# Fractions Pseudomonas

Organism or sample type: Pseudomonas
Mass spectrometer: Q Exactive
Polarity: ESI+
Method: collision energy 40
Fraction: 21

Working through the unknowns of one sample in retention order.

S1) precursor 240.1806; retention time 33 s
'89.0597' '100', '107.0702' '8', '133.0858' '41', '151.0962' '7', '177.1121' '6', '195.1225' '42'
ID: Likely 3,6,9,12-Tetraoxatetradecan-1-ol, CCOCCOCCOCCOCCO (C10H22O5, [M+NH4]+). Estimated probability 0.76.
Candidates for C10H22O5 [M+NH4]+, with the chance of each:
3,6,9,12-Tetraoxatetradecan-1-ol, CCOCCOCCOCCOCCO 76%
not listed 24%
Peaks:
89.0597 C4H9O2+
107.0702 C4H11O3+ from *OCCOCCO
151.0962 C6H15O4+ from *OCCOCCOCCO
177.1121 C8H17O4+ (C2H9NO lost)
195.1225 C8H19O5+ (C2H7N lost)

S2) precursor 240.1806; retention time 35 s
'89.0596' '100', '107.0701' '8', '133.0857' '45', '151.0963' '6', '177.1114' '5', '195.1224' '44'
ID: Likely 3,6,9,12-Tetraoxatetradecan-1-ol, CCOCCOCCOCCOCCO (C10H22O5, [M+NH4]+). Likely class: Organooxygen compounds. Estimated probability 0.76.
Candidates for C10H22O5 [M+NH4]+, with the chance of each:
3,6,9,12-Tetraoxatetradecan-1-ol, CCOCCOCCOCCOCCO 76%
not listed 24%
Peaks:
89.0596 C4H9O2+
107.0701 C4H11O3+ from *OCCOCCO
151.0963 C6H15O4+ from *OCCOCCOCCO
177.1114 C8H17O4+ (C2H9NO lost)
195.1224 C8H19O5+ (C2H7N lost)

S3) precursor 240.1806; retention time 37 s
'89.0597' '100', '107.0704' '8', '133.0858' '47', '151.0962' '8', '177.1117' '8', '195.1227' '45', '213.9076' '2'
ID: Likely 3,6,9,12-Tetraoxatetradecan-1-ol, CCOCCOCCOCCOCCO (C10H22O5, [M+NH4]+). Estimated probability 0.76.
Candidates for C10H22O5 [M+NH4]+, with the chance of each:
3,6,9,12-Tetraoxatetradecan-1-ol, CCOCCOCCOCCOCCO 76%
not listed 24%
Peaks:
89.0597 C4H9O2+
107.0704 C4H11O3+ from *OCCOCCO
151.0962 C6H15O4+ from *OCCOCCOCCO
177.1117 C8H17O4+ (C2H9NO lost)
195.1227 C8H19O5+ (C2H7N lost)

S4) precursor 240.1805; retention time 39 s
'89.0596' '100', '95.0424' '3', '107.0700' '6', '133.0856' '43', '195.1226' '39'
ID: Best ion formula, uncertain: C10H26NO5+. Estimated probability 0.87.
Peaks:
89.0596 C4H9O2+
107.0700 C4H11O3+
195.1226 C8H19O5+ (C2H7N lost)

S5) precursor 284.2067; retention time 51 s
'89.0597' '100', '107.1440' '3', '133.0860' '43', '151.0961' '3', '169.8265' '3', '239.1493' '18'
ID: [M+NH4]+ of C12H26O6; best candidate, uncertain: 3,6,9,12,15-Pentaoxaheptadecan-1-ol, CCOCCOCCOCCOCCOCCO. Estimated probability 0.53.
Candidates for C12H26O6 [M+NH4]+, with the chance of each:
3,6,9,12,15-Pentaoxaheptadecan-1-ol, CCOCCOCCOCCOCCOCCO 53%
not listed 47%
Peaks:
89.0597 C4H9O2+
133.0860 C6H13O3+
239.1493 C10H23O6+ (C2H7N lost)

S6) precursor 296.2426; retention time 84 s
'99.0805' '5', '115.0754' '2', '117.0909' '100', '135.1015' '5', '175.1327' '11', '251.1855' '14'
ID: Ion C14H34NO5+, likely [M+NH4]+ of C14H30O5; structure open. Estimated probability 0.87.
Candidates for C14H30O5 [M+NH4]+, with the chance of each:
CCOCC(C)OCC(C)OCC(C)OCC(C)O 37%
2-[2-[2-(2-ethoxypropoxy)propoxy]propoxy]propan-1-ol, CCOC(C)COC(C)COC(C)COC(C)CO 6%
not listed 57%
Peaks:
99.0805 C6H11O+
117.0909 C6H13O2+
135.1015 C6H15O3+
251.1855 C12H27O5+ (C2H7N lost)

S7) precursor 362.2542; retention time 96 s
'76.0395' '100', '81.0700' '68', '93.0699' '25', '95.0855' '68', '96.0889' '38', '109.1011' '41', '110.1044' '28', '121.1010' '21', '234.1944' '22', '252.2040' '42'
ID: Ion C18H36NO6+, likely [M+H]+ of C18H35NO6; structure open. Likely class: Carboxylic acids and derivatives. This scan alone may not settle the call. Estimated probability 0.92.
Candidates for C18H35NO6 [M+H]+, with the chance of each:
O=C(O)CNC(=O)CCCCCCCC(O)C(O)CCCCCCO (in silico) 15%
not listed 85%
Peaks:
76.0395 C2H6NO2+
81.0700 C6H9+
93.0699 C7H9+
95.0855 C7H11+
109.1011 C8H13+
121.1010 C9H13+

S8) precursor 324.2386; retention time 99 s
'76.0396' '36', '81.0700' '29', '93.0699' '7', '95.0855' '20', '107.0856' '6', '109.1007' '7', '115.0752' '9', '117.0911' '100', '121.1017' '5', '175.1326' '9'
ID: Ion formula C15H34NO6+; adduct and structure open. This scan alone may not settle the call. Estimated probability 0.98.
Peaks:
81.0700 C6H9+
93.0699 C7H9+
95.0855 C7H11+
107.0856 C8H11+
109.1007 C8H13+
115.0752 C6H11O2+
117.0911 C6H13O2+
121.1017 C9H13+
175.1326 C9H19O3+

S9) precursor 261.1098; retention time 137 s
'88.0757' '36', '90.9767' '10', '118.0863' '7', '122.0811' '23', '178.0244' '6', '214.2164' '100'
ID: Small ions: 122.0811 C4H12NO3+, 118.0863 C5H12NO2+, 88.0757 C4H10NO+. No confident formula. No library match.

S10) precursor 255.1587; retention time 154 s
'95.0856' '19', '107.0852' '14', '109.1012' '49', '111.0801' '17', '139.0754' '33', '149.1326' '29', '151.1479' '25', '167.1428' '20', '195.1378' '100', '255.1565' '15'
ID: Ion C14H23O4+, likely [M+H]+ of C14H22O4; structure open. Estimated probability 0.90.
Peaks:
95.0856 C7H11+
107.0852 C8H11+
109.1012 C8H13+
111.0801 C7H11O+
139.0754 C8H11O2+
149.1326 C11H17+
151.1479 C11H19+
167.1428 C11H19O+ (C3H4O3 lost)
195.1378 C12H19O2+ (C2H4O2 lost)
255.1565 precursor

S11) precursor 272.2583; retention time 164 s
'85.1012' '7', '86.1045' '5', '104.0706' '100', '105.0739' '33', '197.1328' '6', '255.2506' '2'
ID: Likely 2-(Dodecyldimethylammonio)acetate, CCCCCCCCCCCC[N+](C)(C)CC(=O)[O-] or a close isomer (C16H33NO2, [M+H]+). Likely class: Carboxylic acids and derivatives. Estimated probability 0.78.
Candidates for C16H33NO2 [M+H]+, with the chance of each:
2-(Dodecyldimethylammonio)acetate, CCCCCCCCCCCC[N+](C)(C)CC(=O)[O-] 78%
not listed 22%
Peaks:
85.1012 C6H13+
104.0706 C4H10NO2+

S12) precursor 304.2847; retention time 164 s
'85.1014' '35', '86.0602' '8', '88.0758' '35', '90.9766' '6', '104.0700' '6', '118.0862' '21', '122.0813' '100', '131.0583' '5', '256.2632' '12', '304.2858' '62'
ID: Ion C17H38NO3+, likely [M+H]+ of C17H37NO3; structure open. Estimated probability 0.86.
Candidates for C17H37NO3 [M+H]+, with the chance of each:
N,N-bis(2-hydroxyethyl)tridecan-1-amine oxide, CCCCCCCCCCCCC[N+]([O-])(CCO)CCO 57%
not listed 43%
Peaks:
85.1014 C6H13+
86.0602 C4H8NO+
88.0758 C4H10NO+
104.0700 C4H10NO2+
118.0862 C5H12NO2+
122.0813 C4H12NO3+
256.2632 C16H34NO+ (CH4O2 lost)
304.2858 precursor

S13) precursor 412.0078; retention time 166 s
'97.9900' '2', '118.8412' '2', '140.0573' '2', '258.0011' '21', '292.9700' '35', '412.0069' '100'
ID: Best ion formula, uncertain: C20H12Cl2N3OS+. Estimated probability 0.71.
Candidates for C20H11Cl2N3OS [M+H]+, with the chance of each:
Pyonitrin D, Oc1ccccc1-c1nc(-c2nc3c(Cl)cccc3c3c(Cl)c[nH]c23)cs1 48%
not listed 52%
Peaks:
292.9700 C13H7Cl2N2S+
412.0069 precursor

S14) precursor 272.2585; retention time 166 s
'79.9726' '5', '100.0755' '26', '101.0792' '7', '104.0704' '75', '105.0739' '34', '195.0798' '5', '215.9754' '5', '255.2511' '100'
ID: Ion C16H34NO2+, likely [M+H]+ of C16H33NO2; structure open. Much of the strong signal is not assigned to this ion.

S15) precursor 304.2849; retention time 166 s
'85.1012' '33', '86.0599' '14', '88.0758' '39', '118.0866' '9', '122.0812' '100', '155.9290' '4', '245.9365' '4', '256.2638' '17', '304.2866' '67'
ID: Formula candidates: C17H38NO3+ (score 0.89, explains 89%). If C17H38NO3+: fragment formulas: 256.2638 C16H34NO+, 122.0812 C4H12NO3+, 118.0866 C5H12NO2+, 88.0758 C4H10NO+, 86.0599 C4H8NO+, 85.1012 C6H13+. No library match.

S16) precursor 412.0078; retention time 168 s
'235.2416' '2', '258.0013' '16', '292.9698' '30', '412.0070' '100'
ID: [M+H]+ of C20H11Cl2N3OS; best candidate, uncertain: Pyonitrin D, Oc1ccccc1-c1nc(-c2nc3c(Cl)cccc3c3c(Cl)c[nH]c23)cs1. Estimated probability 0.56.
Candidates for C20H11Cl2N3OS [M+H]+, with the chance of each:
Pyonitrin D, Oc1ccccc1-c1nc(-c2nc3c(Cl)cccc3c3c(Cl)c[nH]c23)cs1 56%
not listed 44%
Peaks:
292.9698 C13H7Cl2N2S+
412.0070 precursor

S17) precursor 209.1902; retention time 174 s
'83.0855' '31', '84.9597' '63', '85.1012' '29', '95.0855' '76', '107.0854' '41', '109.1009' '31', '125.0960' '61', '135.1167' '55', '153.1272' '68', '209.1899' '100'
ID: Ion formula C14H25O+; adduct and structure open. Estimated probability 1.00.
Candidates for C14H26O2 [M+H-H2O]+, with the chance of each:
2,4,7,9-Tetramethyl-5-decyne-4,7-diol, CC(C)CC(C)(O)C#CC(C)(O)CC(C)C 30%
not listed 70%
Peaks:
83.0855 C6H11+
85.1012 C6H13+
95.0855 C7H11+
107.0854 C8H11+
109.1009 C8H13+
125.0960 C8H13O+ (C6H12 lost)
135.1167 C10H15+ (C4H10O lost)
153.1272 C10H17O+ (C4H8 lost)
209.1899 precursor

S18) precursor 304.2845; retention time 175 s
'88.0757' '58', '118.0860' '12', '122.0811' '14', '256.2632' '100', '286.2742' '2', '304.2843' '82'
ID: Tentatively N,N-bis(2-hydroxyethyl)tridecan-1-amine oxide, CCCCCCCCCCCCC[N+]([O-])(CCO)CCO or a related isomer (C17H37NO3, [M+H]+). Estimated probability 0.52.
Candidates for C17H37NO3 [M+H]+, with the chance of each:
N,N-bis(2-hydroxyethyl)tridecan-1-amine oxide, CCCCCCCCCCCCC[N+]([O-])(CCO)CCO 39%
not listed 61%
Peaks:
88.0757 C4H10NO+
118.0860 C5H12NO2+
122.0811 C4H12NO3+
256.2632 C16H34NO+ (CH4O2 lost)
304.2843 precursor

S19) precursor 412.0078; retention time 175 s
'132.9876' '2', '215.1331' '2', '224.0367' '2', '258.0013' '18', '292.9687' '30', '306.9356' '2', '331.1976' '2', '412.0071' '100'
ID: [M+H]+ of C20H11Cl2N3OS; best candidate, uncertain: Pyonitrin D, Oc1ccccc1-c1nc(-c2nc3c(Cl)cccc3c3c(Cl)c[nH]c23)cs1. Estimated probability 0.57.
Candidates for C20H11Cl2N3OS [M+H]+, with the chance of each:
Pyonitrin D, Oc1ccccc1-c1nc(-c2nc3c(Cl)cccc3c3c(Cl)c[nH]c23)cs1 57%
not listed 43%
Peaks:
292.9687 C13H7Cl2N2S+
412.0071 precursor

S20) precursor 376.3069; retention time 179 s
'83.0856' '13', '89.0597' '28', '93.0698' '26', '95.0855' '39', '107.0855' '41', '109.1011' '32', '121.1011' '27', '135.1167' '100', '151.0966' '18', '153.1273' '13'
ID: Ion C20H42NO5+, likely [M+NH4]+ of C20H38O5; structure open. Estimated probability 0.89.
Peaks:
83.0856 C6H11+
93.0698 C7H9+
95.0855 C7H11+
107.0855 C8H11+
109.1011 C8H13+
121.1011 C9H13+
135.1167 C10H15+
151.0966 C6H15O4+
153.1273 C10H17O+

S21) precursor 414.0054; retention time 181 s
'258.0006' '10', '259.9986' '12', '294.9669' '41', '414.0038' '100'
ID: Best ion formula, uncertain: C20H12Cl2N3OS+. The selected precursor is its M+2 isotope peak.

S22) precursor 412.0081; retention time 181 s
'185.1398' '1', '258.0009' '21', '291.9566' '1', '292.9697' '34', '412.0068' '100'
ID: [M+H]+ of C20H11Cl2N3OS; best candidate, uncertain: Pyonitrin D, Oc1ccccc1-c1nc(-c2nc3c(Cl)cccc3c3c(Cl)c[nH]c23)cs1. Likely class: Quinolines and derivatives. Estimated probability 0.56.
Candidates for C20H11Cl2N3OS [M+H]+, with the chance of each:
Pyonitrin D, Oc1ccccc1-c1nc(-c2nc3c(Cl)cccc3c3c(Cl)c[nH]c23)cs1 56%
not listed 44%
Peaks:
292.9697 C13H7Cl2N2S+
412.0068 precursor

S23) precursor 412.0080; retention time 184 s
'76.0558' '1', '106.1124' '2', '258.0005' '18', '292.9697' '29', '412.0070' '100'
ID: [M+H]+ of C20H11Cl2N3OS; best candidate, uncertain: Pyonitrin D, Oc1ccccc1-c1nc(-c2nc3c(Cl)cccc3c3c(Cl)c[nH]c23)cs1. Estimated probability 0.53.
Candidates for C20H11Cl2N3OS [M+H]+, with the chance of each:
Pyonitrin D, Oc1ccccc1-c1nc(-c2nc3c(Cl)cccc3c3c(Cl)c[nH]c23)cs1 53%
not listed 47%
Peaks:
292.9697 C13H7Cl2N2S+
412.0070 precursor

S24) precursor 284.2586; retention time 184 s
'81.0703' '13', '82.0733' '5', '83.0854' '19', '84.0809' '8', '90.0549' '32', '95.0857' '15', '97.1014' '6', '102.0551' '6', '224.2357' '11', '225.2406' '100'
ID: Ion formula C17H34NO2+; adduct and structure open. Much of the strong signal is not assigned to this ion.

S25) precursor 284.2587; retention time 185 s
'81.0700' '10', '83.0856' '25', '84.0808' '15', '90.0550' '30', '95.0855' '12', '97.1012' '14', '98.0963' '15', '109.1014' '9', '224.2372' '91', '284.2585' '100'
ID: Ion C17H34NO2+, likely [M+H]+ of C17H33NO2; structure open. Estimated probability 0.71.
Peaks:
81.0700 C6H9+
83.0856 C6H11+
84.0808 C5H10N+
90.0550 C3H8NO2+
95.0855 C7H11+
97.1012 C7H13+
98.0963 C6H12N+
109.1014 C8H13+
224.2372 C15H30N+ (C2H4O2 lost)
284.2585 precursor

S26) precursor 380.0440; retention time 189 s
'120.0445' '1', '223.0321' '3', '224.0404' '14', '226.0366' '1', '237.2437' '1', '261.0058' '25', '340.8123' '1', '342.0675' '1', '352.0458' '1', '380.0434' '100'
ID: Formula candidates: C16H14NO8S+ (score 0.35, explains 78%). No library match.

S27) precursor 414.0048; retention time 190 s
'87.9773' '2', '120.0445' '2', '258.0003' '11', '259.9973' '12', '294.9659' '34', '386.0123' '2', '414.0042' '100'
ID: Best ion formula, uncertain: C20H12Cl2N3OS+. The selected precursor is its M+2 isotope peak.

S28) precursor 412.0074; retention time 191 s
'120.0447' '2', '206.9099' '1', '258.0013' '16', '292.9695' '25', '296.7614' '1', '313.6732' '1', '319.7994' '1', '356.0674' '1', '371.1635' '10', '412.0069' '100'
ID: Ion C20H12Cl2N3OS+, likely [M+H]+ of C20H11Cl2N3OS; structure open. Likely class: Quinolines and derivatives. This scan alone may not settle the call. Estimated probability 0.76.
Candidates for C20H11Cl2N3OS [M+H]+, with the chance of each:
Pyonitrin D, Oc1ccccc1-c1nc(-c2nc3c(Cl)cccc3c3c(Cl)c[nH]c23)cs1 38%
not listed 62%
Peaks:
120.0447 C7H6NO+
292.9695 C13H7Cl2N2S+
412.0069 precursor

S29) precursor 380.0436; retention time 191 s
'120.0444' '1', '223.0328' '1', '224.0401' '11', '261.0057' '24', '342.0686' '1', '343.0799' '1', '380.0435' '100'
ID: Best ion formula, uncertain: C20H13ClN3OS+. The selected precursor is its M+2 isotope peak.

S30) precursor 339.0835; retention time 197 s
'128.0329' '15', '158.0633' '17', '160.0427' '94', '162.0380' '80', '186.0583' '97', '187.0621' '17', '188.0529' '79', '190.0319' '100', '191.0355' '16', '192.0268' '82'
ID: Likely Pyochelin Methyl Ester, COC(=O)C1CSC(C2CSC(c3ccccc3O)=N2)N1C or a close isomer (C15H18N2O3S2, [M+H]+). Likely class: Carboxylic acids and derivatives. Estimated probability 0.82.
Candidates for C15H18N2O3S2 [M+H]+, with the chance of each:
Pyochelin Methyl Ester, COC(=O)C1CSC(C2CSC(c3ccccc3O)=N2)N1C 35%
Thiazostatin B, CN1C(C2CSC(c3ccccc3O)=N2)SCC1(C)C(=O)O 28%
not listed 37%
Peaks:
158.0633 C7H12NOS+
160.0427 C6H10NO2S+
162.0380 C9H8NS+
186.0583 C8H12NO2S+
188.0529 C11H10NS+
190.0319 C10H8NOS+
